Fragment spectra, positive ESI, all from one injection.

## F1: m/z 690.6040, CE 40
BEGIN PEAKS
• 102.128 [100]
• 88.113 [18]
• 341.302 [14]
• 67.055 [13] "C5H7+"
• 81.071 [13] "C6H9+"
• 60.082 [13]
• 240.885 [10]
• 122.983 [9]
• 79.055 [9] "C6H7+"
END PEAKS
Ion formula probably C43H80NO5+. This scan alone may not settle the call. Confidence 0.72. RT = 836 s

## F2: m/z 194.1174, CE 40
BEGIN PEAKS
• 194.117 [100] "C11H16NO2+ precursor"
• 135.044 [79] "C8H7O2+ loss of C3H9N"
• 58.066 [16] "C3H8N+ loss of C8H8O2"
• 148.112 [12] "C10H14N+ loss of CH2O2"
• 176.107 [11] "C11H14NO+ loss of H2O"
• 107.050 [8] "C7H7O+ loss of C4H9NO"
• 152.070 [7] "C8H10NO2+ loss of C3H6"
• 124.076 [5] "C7H10NO+ loss of C4H6O"
• 149.060 [5] "C9H9O2+ loss of C2H7N"
• 105.070 [5] "C8H9+ loss of C3H7NO2"
• 134.097 [4] "C9H12N+ loss of C2H4O2"
END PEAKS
[M]+ of C11H16NO2; best candidate, uncertain: (4-carboxyphenyl)methyl-trimethylazanium, C[N+](C)(C)Cc1ccc(C(=O)O)cc1. Confidence 0.55. RT = 846 s.
Possible structures for C11H16NO2 [M]+ (probability): (4-carboxyphenyl)methyl-trimethylazanium, C[N+](C)(C)Cc1ccc(C(=O)O)cc1, p=55% | (3-carboxyphenyl)methyl-trimethylazanium, C[N+](C)(C)Cc1cccc(C(=O)O)c1, p=6% | other, p=39%

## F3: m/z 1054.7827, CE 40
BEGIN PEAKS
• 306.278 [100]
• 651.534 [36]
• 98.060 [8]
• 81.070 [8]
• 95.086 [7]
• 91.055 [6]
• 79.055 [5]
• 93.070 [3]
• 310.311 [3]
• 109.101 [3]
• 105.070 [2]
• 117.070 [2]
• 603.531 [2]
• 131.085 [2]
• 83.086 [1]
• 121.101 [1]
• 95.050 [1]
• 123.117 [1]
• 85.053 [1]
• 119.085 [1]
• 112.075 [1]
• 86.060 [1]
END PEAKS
By mass alone: 95.086 C7H11+, 91.055 C7H7+, 81.070 C6H9+, 79.055 C6H7+. RT = 852 s

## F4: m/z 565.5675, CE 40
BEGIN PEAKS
• 282.278 [100] "C18H36NO+"
• 310.310 [99] "C20H40NO+"
• 309.326 [30] "C20H41N2+"
• 327.336 [27] "C20H43N2O+"
• 281.294 [26]
• 299.305 [24]
• 565.566 [19] "C36H73N2O2+ precursor"
• 57.071 [7] "C4H9+"
• 71.086 [3]
• 81.070 [2]
• 547.550 [2]
• 85.102 [2]
• 299.337 [2]
• 67.055 [2]
• 61.077 [2]
• 88.112 [2]
• 281.325 [2]
• 95.086 [1]
• 69.070 [1]
• 513.098 [1]
END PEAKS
Likely N-[2-(hexadecanoylamino)ethyl]octadecanamide, CCCCCCCCCCCCCCCCCC(=O)NCCNC(=O)CCCCCCCCCCCCCCC or a close isomer (C36H72N2O2, [M+H]+). Likely class: Fatty Acyls. Confidence 0.73. RT = 856 s.
Possible structures for C36H72N2O2 [M+H]+ (probability): N-[2-(hexadecanoylamino)ethyl]octadecanamide, CCCCCCCCCCCCCCCCCC(=O)NCCNC(=O)CCCCCCCCCCCCCCC, p=73% | other, p=27%

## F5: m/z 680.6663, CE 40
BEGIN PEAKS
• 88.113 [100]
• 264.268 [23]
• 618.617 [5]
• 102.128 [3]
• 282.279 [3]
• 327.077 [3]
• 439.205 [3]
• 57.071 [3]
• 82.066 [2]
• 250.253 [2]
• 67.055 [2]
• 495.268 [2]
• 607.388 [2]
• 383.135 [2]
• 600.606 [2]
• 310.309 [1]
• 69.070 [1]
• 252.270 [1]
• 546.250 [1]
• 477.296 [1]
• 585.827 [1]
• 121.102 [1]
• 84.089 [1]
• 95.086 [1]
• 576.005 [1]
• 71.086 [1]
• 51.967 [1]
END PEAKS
By mass alone: 88.113 C5H14N+. Formula candidates: C42H86N3O3+ (score 0.49, explains 78%); C47H86NO+ (score 0.24, explains 65%). The spectrum may be mixed. RT = 867 s

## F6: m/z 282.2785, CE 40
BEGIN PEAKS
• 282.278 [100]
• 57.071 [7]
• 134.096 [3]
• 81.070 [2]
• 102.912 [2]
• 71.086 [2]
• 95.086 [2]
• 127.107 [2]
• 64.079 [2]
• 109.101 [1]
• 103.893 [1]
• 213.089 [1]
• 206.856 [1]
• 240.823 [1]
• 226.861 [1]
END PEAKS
Composition C18H36NO+; not identified further. RT = 867 s

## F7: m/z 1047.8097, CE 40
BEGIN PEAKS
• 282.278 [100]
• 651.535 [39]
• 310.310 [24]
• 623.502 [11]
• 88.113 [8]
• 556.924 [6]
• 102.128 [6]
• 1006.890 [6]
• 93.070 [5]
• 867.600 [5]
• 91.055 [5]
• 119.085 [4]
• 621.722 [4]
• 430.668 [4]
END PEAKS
By mass alone: 102.128 C6H16N+, 93.070 C7H9+, 88.113 C5H14N+. RT = 867 s

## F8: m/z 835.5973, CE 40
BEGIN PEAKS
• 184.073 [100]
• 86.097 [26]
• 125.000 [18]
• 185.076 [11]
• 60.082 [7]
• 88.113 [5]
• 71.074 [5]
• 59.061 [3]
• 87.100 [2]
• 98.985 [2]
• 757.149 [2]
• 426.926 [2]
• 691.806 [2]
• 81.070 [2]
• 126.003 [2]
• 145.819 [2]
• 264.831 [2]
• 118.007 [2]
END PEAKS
Tentatively the lipid PC 40:6 (C48H84NO8P, [M+H]+). The selected precursor is its M+1 isotope peak. Confidence 0.66. RT = 870 s

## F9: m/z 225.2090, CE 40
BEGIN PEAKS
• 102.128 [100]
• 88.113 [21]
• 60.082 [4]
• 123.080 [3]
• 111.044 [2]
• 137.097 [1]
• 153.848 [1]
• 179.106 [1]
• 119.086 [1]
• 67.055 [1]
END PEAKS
By mass alone: 102.128 C6H16N+, 88.113 C5H14N+. RT = 871 s

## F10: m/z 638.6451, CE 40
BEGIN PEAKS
• 102.128 [100] "C6H16N+"
• 620.632 [72]
• 88.112 [41] "C5H14N+"
• 284.295 [31] "C18H38NO+"
• 310.310 [23] "C20H40NO+"
• 266.283 [23] "C18H36N+"
• 354.373 [21] "C23H48NO+"
• 60.045 [21] "C2H6NO+"
• 57.071 [21] "C4H9+"
• 60.082 [20] "C3H10N+"
• 81.071 [19] "C6H9+"
• 282.278 [19]
• 95.086 [19] "C7H11+"
• 67.055 [19] "C5H7+"
• 74.097 [13] "C4H12N+"
• 283.261 [9]
• 59.061 [9]
• 69.070 [9] "C5H9+"
• 55.055 [9] "C4H7+"
• 638.636 [9]
• 302.305 [8] "C18H40NO2+"
• 468.110 [7]
• 93.071 [7] "C7H9+"
• 70.066 [7] "C4H8N+"
END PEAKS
Tentatively the lipid Cer 41:0;O2 (C41H83NO3, [M+H]+). Confidence 0.59. RT = 877 s

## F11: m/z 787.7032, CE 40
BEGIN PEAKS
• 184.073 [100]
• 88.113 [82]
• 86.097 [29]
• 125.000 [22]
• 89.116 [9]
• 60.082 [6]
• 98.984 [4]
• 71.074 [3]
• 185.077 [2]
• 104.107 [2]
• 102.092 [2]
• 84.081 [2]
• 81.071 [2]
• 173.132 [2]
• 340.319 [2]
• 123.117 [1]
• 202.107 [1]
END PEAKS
By mass alone: 88.113 C5H14N+, 86.097 C5H12N+, 60.082 C3H10N+. The spectrum may be mixed. RT = 881 s

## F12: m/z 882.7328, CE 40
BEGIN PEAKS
• 88.113 [100]
• 71.086 [12] "C5H11+"
• 81.070 [7] "C6H9+"
• 102.128 [6]
• 88.076 [5]
• 184.073 [5]
• 67.055 [4] "C5H7+"
• 95.086 [4]
• 91.055 [3]
• 648.510 [3]
• 84.082 [2]
• 235.096 [2]
• 93.070 [2]
• 79.055 [2]
• 227.016 [2]
• 270.777 [2]
• 69.071 [2]
END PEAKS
Composition C59H96NO4+; not identified further. This scan alone may not settle the call. Confidence 0.90. RT = 883 s

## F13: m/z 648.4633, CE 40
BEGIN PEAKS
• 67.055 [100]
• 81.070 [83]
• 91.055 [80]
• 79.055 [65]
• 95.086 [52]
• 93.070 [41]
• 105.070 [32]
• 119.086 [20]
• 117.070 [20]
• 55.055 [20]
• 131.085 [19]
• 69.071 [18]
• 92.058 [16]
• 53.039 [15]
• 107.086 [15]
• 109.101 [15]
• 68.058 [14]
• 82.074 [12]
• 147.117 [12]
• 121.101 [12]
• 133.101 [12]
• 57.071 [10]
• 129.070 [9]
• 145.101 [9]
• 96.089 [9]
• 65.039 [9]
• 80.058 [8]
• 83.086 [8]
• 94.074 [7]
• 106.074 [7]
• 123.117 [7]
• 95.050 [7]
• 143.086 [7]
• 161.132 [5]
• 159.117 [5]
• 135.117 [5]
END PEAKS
By mass alone: 161.132 C12H17+, 159.117 C12H15+, 147.117 C11H15+, 145.101 C11H13+, 143.086 C11H11+, 135.117 C10H15+, 133.101 C10H13+, 131.085 C10H11+, 129.070 C10H9+, 123.117 C9H15+, 121.101 C9H13+, 119.086 C9H11+, 117.070 C9H9+, 109.101 C8H13+, 107.086 C8H11+, 105.070 C8H9+, 95.086 C7H11+, 93.070 C7H9+, 91.055 C7H7+, 83.086 C6H11+, 81.070 C6H9+, 79.055 C6H7+, 69.071 C5H9+, 67.055 C5H7+, 65.039 C5H5+, 57.071 C4H9+, 55.055 C4H7+, 53.039 C4H5+. Formula candidates: C41H62NO5+ (score 0.30, explains 90%). The spectrum may be mixed. RT = 886 s

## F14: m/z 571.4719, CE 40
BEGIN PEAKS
• 81.070 [100] "C6H9+"
• 571.473 [97] "C37H63O4+ precursor"
• 67.055 [93] "C5H7+"
• 95.086 [51] "C7H11+"
• 79.055 [31] "C6H7+"
• 93.070 [25] "C7H9+"
• 91.055 [19] "C7H7+"
• 69.071 [19] "C5H9+"
• 109.102 [19] "C8H13+"
• 55.055 [18] "C4H7+"
• 123.117 [15] "C9H15+"
• 121.101 [14] "C9H13+"
• 107.086 [14] "C8H11+"
• 119.086 [13] "C9H11+"
• 105.070 [12] "C8H9+"
• 83.086 [11] "C6H11+"
• 135.117 [7] "C10H15+"
• 53.039 [6] "C4H5+"
• 263.236 [6] "C18H31O+"
• 133.101 [6] "C10H13+"
• 99.081 [5] "C6H11O+"
• 88.113 [5]
• 137.132 [5] "C10H17+"
• 147.117 [5] "C11H15+"
• 217.195 [4] "C16H25+"
• 59.061 [4]
• 235.205 [4]
• 57.071 [4]
• 102.128 [4]
• 163.148 [3]
• 65.039 [3]
• 175.147 [3]
• 133.086 [3]
• 149.132 [3]
• 89.060 [2]
• 51.007 [2]
END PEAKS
Ion formula probably C37H63O4+. Confidence 0.73. RT = 886 s

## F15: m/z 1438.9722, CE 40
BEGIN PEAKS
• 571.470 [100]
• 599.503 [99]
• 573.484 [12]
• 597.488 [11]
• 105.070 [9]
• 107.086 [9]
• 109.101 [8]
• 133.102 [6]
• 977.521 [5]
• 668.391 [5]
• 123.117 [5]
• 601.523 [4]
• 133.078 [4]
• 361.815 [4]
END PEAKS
Ion formula probably C79H142NO17P2+. Some main peaks are unassigned, so the spectrum may be mixed. RT = 888 s

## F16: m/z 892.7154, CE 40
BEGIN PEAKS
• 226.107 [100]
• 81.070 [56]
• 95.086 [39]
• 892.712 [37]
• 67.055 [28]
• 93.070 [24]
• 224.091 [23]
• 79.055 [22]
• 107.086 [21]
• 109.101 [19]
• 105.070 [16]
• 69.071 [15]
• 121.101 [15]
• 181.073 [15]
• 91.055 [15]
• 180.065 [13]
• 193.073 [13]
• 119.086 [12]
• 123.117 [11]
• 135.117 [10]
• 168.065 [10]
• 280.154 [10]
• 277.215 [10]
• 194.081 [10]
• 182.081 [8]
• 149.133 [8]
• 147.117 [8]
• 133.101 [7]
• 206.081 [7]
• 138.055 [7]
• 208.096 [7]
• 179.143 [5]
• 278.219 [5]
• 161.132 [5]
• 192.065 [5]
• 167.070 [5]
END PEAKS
By mass alone: 149.133 C11H17+, 147.117 C11H15+, 135.117 C10H15+, 133.101 C10H13+, 123.117 C9H15+, 121.101 C9H13+, 119.086 C9H11+, 109.101 C8H13+, 107.086 C8H11+, 105.070 C8H9+, 95.086 C7H11+, 93.070 C7H9+, 91.055 C7H7+, 81.070 C6H9+, 79.055 C6H7+, 69.071 C5H9+, 67.055 C5H7+. RT = 897 s

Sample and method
Source: Mus musculus
Instrument: Thermo Q Exactive Plus Orbitrap
Study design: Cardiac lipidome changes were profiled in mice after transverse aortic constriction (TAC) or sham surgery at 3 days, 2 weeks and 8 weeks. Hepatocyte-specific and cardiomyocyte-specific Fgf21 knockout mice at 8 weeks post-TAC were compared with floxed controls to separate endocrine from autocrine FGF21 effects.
Material: heart
Treatment: sham surgery (control)
Genotype: Fgf21 floxed control (wild type)
Method: positive ion mode, reversed phase C18
Time: 3 days post-surgery
Data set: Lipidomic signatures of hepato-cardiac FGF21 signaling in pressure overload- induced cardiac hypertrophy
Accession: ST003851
